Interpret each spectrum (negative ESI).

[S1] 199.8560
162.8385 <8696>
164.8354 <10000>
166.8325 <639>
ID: Reads as inorganic or metal-containing ion. Estimated probability 0.80. The spectrum may be mixed. Elutes at 440 s. CE 40.

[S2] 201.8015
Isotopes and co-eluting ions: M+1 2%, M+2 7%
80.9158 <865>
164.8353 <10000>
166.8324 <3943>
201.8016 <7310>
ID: Reads as inorganic or metal-containing ion. Estimated probability 0.80. Elutes at 440 s. CE 40.

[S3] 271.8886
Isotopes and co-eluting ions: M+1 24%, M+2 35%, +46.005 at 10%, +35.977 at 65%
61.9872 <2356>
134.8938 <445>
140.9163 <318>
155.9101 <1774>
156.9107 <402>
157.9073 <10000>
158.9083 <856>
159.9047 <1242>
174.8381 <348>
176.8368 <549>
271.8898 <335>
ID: Reads as inorganic or metal-containing ion. Estimated probability 0.80. Elutes at 440 s. CE 40.

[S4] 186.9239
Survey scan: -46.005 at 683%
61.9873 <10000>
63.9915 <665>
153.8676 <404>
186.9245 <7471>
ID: Reads as inorganic or metal-containing ion. Estimated probability 0.80. Elutes at 440 s. CE 40.

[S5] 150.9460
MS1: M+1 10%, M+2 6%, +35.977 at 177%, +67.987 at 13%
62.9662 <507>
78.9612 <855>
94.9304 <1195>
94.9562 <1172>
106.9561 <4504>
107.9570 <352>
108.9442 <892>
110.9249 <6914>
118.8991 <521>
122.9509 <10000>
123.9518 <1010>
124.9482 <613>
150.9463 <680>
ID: Reads as inorganic or metal-containing ion. Estimated probability 0.80. Elutes at 441 s. CE 40.

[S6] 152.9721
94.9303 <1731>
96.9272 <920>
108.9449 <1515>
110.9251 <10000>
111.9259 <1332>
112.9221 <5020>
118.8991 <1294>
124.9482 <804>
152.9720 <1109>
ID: Reads as inorganic or metal-containing ion. Estimated probability 0.80. Elutes at 441 s. CE 40.

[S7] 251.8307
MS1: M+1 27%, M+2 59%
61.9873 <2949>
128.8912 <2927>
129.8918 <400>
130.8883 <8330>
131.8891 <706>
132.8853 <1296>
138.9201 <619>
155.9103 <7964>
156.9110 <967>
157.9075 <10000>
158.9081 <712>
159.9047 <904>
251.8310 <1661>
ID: Reads as inorganic or metal-containing ion. Estimated probability 0.80. Elutes at 441 s. CE 40.

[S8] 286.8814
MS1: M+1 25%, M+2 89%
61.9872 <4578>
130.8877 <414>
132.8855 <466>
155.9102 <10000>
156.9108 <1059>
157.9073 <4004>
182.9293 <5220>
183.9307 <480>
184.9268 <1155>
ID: Reads as inorganic or metal-containing ion. Estimated probability 0.80. Elutes at 441 s. CE 40.

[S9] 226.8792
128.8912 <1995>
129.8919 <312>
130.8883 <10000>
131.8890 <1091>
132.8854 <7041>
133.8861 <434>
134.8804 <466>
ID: Reads as inorganic or metal-containing ion. Estimated probability 0.80. The spectrum may be mixed. Elutes at 441 s. CE 40.

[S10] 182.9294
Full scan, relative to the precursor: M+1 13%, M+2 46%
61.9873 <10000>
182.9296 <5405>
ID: Reads as inorganic or metal-containing ion. This scan alone may not settle the call. Estimated probability 0.78. Elutes at 441 s. CE 40.

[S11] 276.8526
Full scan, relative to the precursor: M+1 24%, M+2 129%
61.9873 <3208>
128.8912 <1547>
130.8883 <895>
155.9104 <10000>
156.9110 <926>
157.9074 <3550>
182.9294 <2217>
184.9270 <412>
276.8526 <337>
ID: Reads as inorganic or metal-containing ion. Estimated probability 0.80. Elutes at 441 s. CE 40.

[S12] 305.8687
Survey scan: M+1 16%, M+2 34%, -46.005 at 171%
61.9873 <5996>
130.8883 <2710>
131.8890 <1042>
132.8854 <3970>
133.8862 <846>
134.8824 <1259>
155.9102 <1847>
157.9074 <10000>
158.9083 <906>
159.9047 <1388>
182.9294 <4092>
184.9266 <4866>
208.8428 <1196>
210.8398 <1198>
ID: Reads as inorganic or metal-containing ion. Estimated probability 0.80. Elutes at 441 s. CE 40.

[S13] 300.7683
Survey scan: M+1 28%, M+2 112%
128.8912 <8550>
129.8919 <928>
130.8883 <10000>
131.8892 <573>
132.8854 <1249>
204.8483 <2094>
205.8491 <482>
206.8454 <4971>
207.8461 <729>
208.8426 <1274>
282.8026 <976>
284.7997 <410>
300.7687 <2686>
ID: Reads as inorganic or metal-containing ion. Estimated probability 0.80. Elutes at 441 s. CE 40.

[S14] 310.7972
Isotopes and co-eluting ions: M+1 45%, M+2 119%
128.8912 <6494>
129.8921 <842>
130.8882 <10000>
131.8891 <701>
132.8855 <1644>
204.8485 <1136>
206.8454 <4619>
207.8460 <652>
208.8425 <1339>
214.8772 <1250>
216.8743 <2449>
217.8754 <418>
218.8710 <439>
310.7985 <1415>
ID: Reads as inorganic or metal-containing ion. Estimated probability 0.80. Elutes at 441 s. CE 40.

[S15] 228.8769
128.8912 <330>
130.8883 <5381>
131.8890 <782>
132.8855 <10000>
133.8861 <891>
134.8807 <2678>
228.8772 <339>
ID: Reads as inorganic or metal-containing ion. Estimated probability 0.80. The spectrum may be mixed. Elutes at 441 s. CE 40.

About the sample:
Organism: Homo sapiens
Acquired on: Thermo Orbitrap Exploris 120
Study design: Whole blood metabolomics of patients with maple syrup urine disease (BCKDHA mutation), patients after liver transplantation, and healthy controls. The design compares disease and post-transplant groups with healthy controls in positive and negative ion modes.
Sample: material: whole blood; method: negative ion mode, C18; chromatography: Reversed phase; ACQUITY UPLC BEH C18 (100 x 2.1mm,1.7um)
Project: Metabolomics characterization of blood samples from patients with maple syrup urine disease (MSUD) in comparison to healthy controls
